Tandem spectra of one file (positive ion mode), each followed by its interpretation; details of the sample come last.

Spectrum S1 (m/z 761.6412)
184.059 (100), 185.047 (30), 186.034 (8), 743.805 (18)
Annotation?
Tentative composition C43H88N2O6P+. The selected precursor is its M+2 isotope peak. Retention time: 1335 s.

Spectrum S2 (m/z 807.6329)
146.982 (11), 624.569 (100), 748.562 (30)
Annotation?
A weak lead: SM 40:2;O2, C45H89N2O6P, [M+Na]+. Confidence 0.51. Retention time: 1342 s.
Peaks:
  146.982 = C2H5NaO4P+
  748.562 = C42H80NNaO6P+ loss of C3H9N

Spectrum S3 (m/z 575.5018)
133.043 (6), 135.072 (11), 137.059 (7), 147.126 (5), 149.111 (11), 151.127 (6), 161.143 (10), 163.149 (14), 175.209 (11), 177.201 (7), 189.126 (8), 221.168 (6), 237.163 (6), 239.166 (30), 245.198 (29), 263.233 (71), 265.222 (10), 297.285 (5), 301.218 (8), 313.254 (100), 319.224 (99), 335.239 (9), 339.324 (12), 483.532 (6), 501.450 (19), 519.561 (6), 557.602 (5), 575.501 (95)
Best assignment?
The ion is C37H67O4+. This scan alone may not settle the call. Retention time: 1345 s.

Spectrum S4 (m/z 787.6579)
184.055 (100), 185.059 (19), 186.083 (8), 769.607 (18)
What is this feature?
Tentative composition C45H90N2O6P+. The selected precursor is its M+2 isotope peak. Retention time: 1346 s.

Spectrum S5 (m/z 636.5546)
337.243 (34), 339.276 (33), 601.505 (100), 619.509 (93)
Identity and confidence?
The ion is C39H74NO5+. This scan alone may not settle the call. Retention time: 1348 s.

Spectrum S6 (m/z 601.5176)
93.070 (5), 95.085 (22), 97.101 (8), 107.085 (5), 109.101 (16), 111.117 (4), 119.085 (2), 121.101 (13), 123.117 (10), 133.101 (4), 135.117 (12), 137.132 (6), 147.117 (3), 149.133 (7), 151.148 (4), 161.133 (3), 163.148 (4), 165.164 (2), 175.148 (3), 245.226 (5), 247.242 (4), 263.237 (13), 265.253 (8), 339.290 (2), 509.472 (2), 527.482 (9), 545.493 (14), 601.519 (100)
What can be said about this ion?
Tentative composition C39H69O4+. Confidence 0.85. Retention time: 1348 s.
Peaks:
  93.070 = C7H9+
  95.085 = C7H11+
  97.101 = C7H13+
  107.085 = C8H11+
  109.101 = C8H13+
  111.117 = C8H15+
  119.085 = C9H11+
  121.101 = C9H13+
  123.117 = C9H15+
  133.101 = C10H13+
  135.117 = C10H15+
  137.132 = C10H17+
  147.117 = C11H15+
  149.133 = C11H17+
  151.148 = C11H19+
  161.133 = C12H17+
  163.148 = C12H19+
  165.164 = C12H21+
  175.148 = C13H19+
  245.226 = C18H29+
  247.242 = C18H31+
  263.237 = C18H31O+
  265.253 = C18H33O+
  339.290 = C21H39O3+
  509.472 = C36H61O+ loss of C3H8O3
  527.482 = C36H63O2+ loss of C3H6O2
  545.493 = C36H65O3+ loss of C3H4O
  601.519 = C39H69O4+ precursor

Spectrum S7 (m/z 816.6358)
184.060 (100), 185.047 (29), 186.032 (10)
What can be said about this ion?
A weak lead: PC 38:2, C46H88NO8P, [M+H]+. The selected precursor is its M+2 isotope peak. Confidence 0.56. Retention time: 1349 s.

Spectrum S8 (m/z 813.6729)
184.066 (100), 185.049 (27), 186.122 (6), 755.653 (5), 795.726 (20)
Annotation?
Tentative composition C47H92N2O6P+. The selected precursor is its M+2 isotope peak. Retention time: 1351 s.

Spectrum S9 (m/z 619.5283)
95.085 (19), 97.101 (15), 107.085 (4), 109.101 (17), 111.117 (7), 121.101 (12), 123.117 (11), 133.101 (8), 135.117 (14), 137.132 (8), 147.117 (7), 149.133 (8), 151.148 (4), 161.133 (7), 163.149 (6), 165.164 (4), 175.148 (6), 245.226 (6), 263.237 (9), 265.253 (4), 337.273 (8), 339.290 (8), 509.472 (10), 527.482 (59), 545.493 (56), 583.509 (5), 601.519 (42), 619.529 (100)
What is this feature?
Ion C39H71O5+, likely [M+H]+ of C39H70O5; structure open. Confidence 0.85. Retention time: 1352 s.
Peaks:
  95.085 = C7H11+
  97.101 = C7H13+
  107.085 = C8H11+
  109.101 = C8H13+
  111.117 = C8H15+
  121.101 = C9H13+
  123.117 = C9H15+
  133.101 = C10H13+
  135.117 = C10H15+
  137.132 = C10H17+
  147.117 = C11H15+
  149.133 = C11H17+
  151.148 = C11H19+
  161.133 = C12H17+
  163.149 = C12H19+
  165.164 = C12H21+
  175.148 = C13H19+
  245.226 = C18H29+
  263.237 = C18H31O+
  265.253 = C18H33O+
  337.273 = C21H37O3+
  339.290 = C21H39O3+
  509.472 = C36H61O+ loss of C3H10O4
  527.482 = C36H63O2+ loss of C3H8O3
  545.493 = C36H65O3+ loss of C3H6O2
  583.509 = C39H67O3+ loss of 2 H2O
  601.519 = C39H69O4+ loss of H2O
  619.529 = C39H71O5+ precursor

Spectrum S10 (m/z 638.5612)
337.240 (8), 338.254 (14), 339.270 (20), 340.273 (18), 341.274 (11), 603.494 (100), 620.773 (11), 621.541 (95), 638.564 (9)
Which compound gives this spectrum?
Tentative composition C39H74NO5+. The selected precursor is its M+2 isotope peak. Retention time: 1353 s.

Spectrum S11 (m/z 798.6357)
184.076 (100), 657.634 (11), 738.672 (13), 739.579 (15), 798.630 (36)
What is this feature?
Probably PC O-38:3, C46H88NO7P, as [M+H]+. This scan alone may not settle the call. Confidence 0.79. Retention time: 1353 s.
Peaks:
  184.076 = C12H10NO+
  798.630 = C46H89NO7P+ precursor

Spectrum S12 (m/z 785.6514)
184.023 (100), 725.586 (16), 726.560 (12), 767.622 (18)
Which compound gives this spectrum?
Tentative composition C45H90N2O6P+. Retention time: 1359 s.

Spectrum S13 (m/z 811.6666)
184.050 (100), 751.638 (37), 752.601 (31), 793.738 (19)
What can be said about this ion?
Probably SM 42:3;O2, C47H91N2O6P, as [M+H]+. This scan alone may not settle the call. Confidence 0.71. Retention time: 1364 s.
Peaks:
  751.638 = C46H88O5P+ loss of CH4N2O

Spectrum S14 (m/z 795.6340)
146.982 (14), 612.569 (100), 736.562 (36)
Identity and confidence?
Ion C44H89N2NaO6P+, likely [M+Na]+ of C44H89N2O6P; structure open. Likely class: Sphingolipids. Confidence 0.76. Retention time: 1365 s.
Peaks:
  146.982 = C2H5NaO4P+
  736.562 = C41H80NNaO6P+ loss of C3H9N

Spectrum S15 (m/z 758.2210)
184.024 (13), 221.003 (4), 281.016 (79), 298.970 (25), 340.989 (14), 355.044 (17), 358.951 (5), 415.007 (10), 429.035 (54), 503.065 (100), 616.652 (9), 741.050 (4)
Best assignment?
Likely siloxane background ion. This scan alone may not settle the call. Confidence 0.93. Retention time: 1366 s.

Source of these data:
Mass spectrometer: LTQ Velos ETD
Study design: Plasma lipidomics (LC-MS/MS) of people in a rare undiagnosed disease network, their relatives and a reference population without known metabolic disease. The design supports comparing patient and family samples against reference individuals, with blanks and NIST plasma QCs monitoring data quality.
Run type: pooled QC
Method: LC-MS/MS lipidomics positive mode
Dataset: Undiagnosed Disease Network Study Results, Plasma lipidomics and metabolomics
